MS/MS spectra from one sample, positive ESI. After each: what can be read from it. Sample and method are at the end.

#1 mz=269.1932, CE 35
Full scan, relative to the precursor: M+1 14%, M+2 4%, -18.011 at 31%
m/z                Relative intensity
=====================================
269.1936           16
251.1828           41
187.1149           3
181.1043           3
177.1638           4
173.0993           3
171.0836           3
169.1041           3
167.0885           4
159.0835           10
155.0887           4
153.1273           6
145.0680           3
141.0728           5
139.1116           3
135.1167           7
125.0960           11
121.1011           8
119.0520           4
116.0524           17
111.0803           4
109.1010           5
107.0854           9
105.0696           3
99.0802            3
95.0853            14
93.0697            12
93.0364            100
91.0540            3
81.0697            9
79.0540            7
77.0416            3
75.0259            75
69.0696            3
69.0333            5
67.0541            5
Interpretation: Candidate ion formulas, none certain: C16H29OS+, score 0.89. Assuming C16H29OS+: peaks explained: 251.1828 C16H27S+, 159.0835 C8H15OS+, 153.1273 C10H17O+, 141.0728 C8H13S+, 135.1167 C10H15+, 125.0960 C8H13O+, 121.1011 C9H13+, 109.1010 C8H13+, 107.0854 C8H11+, 95.0853 C7H11+, 93.0697 C7H9+, 93.0364 C3H9OS+, 81.0697 C6H9+, 79.0540 C6H7+, 75.0259 C3H7S+, 69.0333 C4H5O+, 67.0541 C5H7+. Precursor loses H2O to 251.1828. Eluted at 7.6 min.

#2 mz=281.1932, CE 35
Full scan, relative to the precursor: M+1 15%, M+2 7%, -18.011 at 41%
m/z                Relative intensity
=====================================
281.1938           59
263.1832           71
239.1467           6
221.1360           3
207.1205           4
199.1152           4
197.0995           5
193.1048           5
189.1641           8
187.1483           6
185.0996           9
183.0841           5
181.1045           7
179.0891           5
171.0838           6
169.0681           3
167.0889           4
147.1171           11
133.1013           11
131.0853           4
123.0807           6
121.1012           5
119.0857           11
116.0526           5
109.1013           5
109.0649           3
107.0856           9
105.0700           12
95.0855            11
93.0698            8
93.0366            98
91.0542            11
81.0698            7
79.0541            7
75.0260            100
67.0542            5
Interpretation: Candidate ion formulas, none certain: C17H29OS+, score 0.88. Assuming C17H29OS+: fragments: 263.1832 C17H27S+, 239.1467 C14H23OS+, 207.1205 C13H19S+, 199.1152 C11H19OS+, 197.0995 C11H17OS+, 193.1048 C12H17S+, 189.1641 C14H21+, 187.1483 C14H19+, 185.0996 C10H17OS+, 183.0841 C10H15OS+, 181.1045 C11H17S+, 179.0891 C11H15S+, 171.0838 C9H15OS+, 147.1171 C11H15+, 133.1013 C10H13+, 123.0807 C8H11O+, 121.1012 C9H13+, 119.0857 C9H11+, 109.1013 C8H13+, 107.0856 C8H11+, 105.0700 C8H9+, 95.0855 C7H11+, 93.0698 C7H9+, 93.0366 C3H9OS+, 91.0542 C7H7+, 81.0698 C6H9+, 79.0541 C6H7+, 75.0260 C3H7S+, 67.0542 C5H7+. Precursor loses H2O to 263.1832. Eluted at 7.6 min.

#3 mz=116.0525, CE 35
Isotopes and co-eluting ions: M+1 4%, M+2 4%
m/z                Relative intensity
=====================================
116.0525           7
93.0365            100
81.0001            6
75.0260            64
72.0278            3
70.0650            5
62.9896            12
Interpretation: Probably not a sample metabolite as such: aluminium adduct ion, AlC3H9N2O+. Eluted at 7.6 min.

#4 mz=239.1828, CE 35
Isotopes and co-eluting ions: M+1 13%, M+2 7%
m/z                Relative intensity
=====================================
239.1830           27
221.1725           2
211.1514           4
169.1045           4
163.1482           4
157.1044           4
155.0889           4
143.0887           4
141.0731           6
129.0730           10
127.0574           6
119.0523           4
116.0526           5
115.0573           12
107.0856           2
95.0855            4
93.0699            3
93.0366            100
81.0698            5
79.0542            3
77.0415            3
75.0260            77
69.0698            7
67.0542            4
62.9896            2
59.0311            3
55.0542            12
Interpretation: Fragments with one fitting formula: 69.0698 C5H9+, 55.0542 C4H7+. Eluted at 7.6 min.

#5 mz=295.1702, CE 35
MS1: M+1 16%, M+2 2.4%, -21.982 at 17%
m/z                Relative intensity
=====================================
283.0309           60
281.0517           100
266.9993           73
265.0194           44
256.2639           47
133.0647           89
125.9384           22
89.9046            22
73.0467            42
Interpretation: Reads as siloxane background ion. Eluted at 7.6 min.

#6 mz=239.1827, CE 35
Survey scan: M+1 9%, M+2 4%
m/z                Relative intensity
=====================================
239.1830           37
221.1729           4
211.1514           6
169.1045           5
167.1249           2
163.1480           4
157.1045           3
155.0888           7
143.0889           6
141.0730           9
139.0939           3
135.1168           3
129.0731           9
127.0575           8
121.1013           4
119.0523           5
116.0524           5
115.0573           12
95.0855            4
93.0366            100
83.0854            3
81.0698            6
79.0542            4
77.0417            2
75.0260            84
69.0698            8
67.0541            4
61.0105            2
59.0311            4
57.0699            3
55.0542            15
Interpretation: Fragments with one fitting formula: 81.0698 C6H9+, 69.0698 C5H9+, 55.0542 C4H7+. Eluted at 7.6 min.

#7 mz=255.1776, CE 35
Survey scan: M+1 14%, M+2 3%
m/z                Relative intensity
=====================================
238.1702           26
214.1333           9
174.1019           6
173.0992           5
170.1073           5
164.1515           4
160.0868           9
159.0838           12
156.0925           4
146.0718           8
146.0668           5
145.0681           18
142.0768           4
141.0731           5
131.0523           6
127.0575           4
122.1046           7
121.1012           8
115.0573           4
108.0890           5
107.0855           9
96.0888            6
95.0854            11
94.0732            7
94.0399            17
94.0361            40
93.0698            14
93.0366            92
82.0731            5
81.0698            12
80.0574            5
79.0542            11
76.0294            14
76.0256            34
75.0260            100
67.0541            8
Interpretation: Fragments with one fitting formula: 121.1012 C9H13+, 107.0855 C8H11+, 95.0854 C7H11+, 93.0698 C7H9+, 81.0698 C6H9+, 79.0542 C6H7+, 67.0541 C5H7+. Eluted at 7.6 min.

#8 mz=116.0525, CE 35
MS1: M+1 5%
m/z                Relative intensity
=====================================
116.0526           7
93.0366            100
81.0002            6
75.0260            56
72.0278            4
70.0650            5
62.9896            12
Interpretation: Probably not a sample metabolite as such: aluminium adduct ion, AlC3H9N2O+. Eluted at 7.6 min.

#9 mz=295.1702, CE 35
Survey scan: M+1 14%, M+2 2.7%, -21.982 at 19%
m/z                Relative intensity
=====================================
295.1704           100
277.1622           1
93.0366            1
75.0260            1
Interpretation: Reads as siloxane background ion. This scan alone may not settle the call. Eluted at 7.6 min.

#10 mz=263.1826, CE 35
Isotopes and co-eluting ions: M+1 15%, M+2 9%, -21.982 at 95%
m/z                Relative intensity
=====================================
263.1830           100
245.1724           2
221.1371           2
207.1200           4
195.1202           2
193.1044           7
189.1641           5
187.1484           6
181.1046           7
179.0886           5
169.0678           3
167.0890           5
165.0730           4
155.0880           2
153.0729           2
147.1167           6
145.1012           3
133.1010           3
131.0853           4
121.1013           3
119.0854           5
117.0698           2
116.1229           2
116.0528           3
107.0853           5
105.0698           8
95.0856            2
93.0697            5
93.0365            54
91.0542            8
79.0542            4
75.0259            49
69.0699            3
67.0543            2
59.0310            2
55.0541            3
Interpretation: Fragments with one fitting formula: 147.1167 C11H15+, 145.1012 C11H13+, 133.1010 C10H13+, 131.0853 C10H11+, 121.1013 C9H13+, 119.0854 C9H11+, 107.0853 C8H11+, 105.0698 C8H9+, 93.0697 C7H9+, 91.0542 C7H7+, 79.0542 C6H7+, 55.0541 C4H7+. Eluted at 7.6 min.

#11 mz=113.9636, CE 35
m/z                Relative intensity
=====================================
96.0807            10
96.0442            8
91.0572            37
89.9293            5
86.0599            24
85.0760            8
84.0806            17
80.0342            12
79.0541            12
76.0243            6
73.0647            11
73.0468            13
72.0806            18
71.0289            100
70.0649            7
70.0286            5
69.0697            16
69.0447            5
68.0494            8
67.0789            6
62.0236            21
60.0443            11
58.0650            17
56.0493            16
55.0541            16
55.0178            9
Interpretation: Unknown. Eluted at 7.6 min.

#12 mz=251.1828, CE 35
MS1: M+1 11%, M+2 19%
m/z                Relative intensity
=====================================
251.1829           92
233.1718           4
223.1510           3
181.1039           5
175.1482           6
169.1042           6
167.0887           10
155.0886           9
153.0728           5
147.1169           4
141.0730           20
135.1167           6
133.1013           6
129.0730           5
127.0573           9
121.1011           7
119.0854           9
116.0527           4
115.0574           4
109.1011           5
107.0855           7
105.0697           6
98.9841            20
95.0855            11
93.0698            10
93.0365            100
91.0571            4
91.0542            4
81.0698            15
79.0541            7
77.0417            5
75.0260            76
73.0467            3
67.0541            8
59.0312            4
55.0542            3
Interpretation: Fragments with one fitting formula: 135.1167 C10H15+, 133.1013 C10H13+, 121.1011 C9H13+, 119.0854 C9H11+, 109.1011 C8H13+, 107.0855 C8H11+, 105.0697 C8H9+, 95.0855 C7H11+, 93.0698 C7H9+, 81.0698 C6H9+, 79.0541 C6H7+, 67.0541 C5H7+. Eluted at 7.6 min.

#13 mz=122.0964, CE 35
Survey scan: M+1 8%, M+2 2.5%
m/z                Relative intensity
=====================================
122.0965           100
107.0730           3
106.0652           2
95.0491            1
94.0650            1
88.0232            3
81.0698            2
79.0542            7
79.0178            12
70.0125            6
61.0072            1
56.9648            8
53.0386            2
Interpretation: C8H12N+; most likely C8H11N as [M+H]+. No structure assigned. Eluted at 7.6 min.

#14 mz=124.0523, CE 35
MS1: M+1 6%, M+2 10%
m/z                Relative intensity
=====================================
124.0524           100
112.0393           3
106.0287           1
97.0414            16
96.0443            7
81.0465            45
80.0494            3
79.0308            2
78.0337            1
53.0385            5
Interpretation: Candidate ion formulas, none certain: C3H11NO2P+, score 0.14. Precursor loses HCN to 97.0414, HNCO to 81.0465. Fragments with one fitting formula: 96.0443 C5H6NO+, 80.0494 C5H6N+, 53.0385 C4H5+. Eluted at 7.6 min.

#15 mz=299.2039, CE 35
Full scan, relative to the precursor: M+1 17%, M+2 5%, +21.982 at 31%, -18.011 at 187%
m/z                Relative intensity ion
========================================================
283.0309           4
281.1939           24                 C17H29OS+ (H2O lost)
269.1935           5                  C16H29OS+ (CH2O lost)
263.1832           34                 C17H27S+ (2 H2O lost)
251.1829           7                  C16H27S+ (CH4O2 lost)
199.1153           3
189.1641           5                  C14H21+
185.0999           6                  C10H17OS+
183.1382           11                 C11H19O2+
183.0835           4
171.0836           4
169.1228           5                  C10H17O2+
165.1276           5                  C11H17O+
147.1170           9                  C11H15+
133.1013           8                  C10H13+
131.0523           4
129.0366           4
121.1011           6                  C9H13+
119.0856           9                  C9H11+
116.0526           18
111.0805           4
109.1012           8                  C8H13+
109.0648           7                  C7H9O+
107.0856           9                  C8H11+
105.0699           10                 C8H9+
95.0855            21                 C7H11+
95.0491            4                  C6H7O+
93.0698            14                 C7H9+
93.0366            100                C3H9OS+
91.0543            10                 C7H7+
81.0698            16                 C6H9+
79.0542            11                 C6H7+
75.0260            75                 C3H7S+
69.0699            5                  C5H9+
69.0335            3
67.0542            11                 C5H7+
Interpretation: Ion formula probably C17H31O2S+. Eluted at 7.6 min.

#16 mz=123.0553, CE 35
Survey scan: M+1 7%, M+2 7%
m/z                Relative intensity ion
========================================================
123.0552           100                C6H7N2O+ precursor
111.0553           1
108.0567           2
106.0285           2                  C6H4NO+ (NH3 lost)
105.0447           1
100.0242           1
96.0442            15                 C5H6NO+ (HCN lost)
95.0853            2
95.0602            1
95.0490            1
88.0230            6
81.0697            5
80.0493            42                 C5H6N+ (HNCO lost)
79.0541            2
79.0177            21                 C5H3O+ (CH4N2 lost)
78.0336            3                  C5H4N+ (CH3NO lost)
70.0124            11
68.0494            1
67.0541            2                  C5H7+ (CN2O lost)
61.0072            1
56.9647            16
53.0385            4                  C4H5+ (C2H2N2O lost)
Interpretation: [M+H]+ of C6H6N2O, probably Nicotinamide, NC(=O)c1cccnc1. Eluted at 7.6 min.
Chance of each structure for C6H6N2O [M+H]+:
  Nicotinamide, NC(=O)c1cccnc1: 0.87
  none of these: 0.13

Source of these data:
Organism: Homo sapiens
Instrument: Thermo Orbitrap Fusion Lumos Tribrid
Material: pre-infusion CD19 CAR-T cells
Clinical group: leukemia
Method: reversed-phase positive mode
Sample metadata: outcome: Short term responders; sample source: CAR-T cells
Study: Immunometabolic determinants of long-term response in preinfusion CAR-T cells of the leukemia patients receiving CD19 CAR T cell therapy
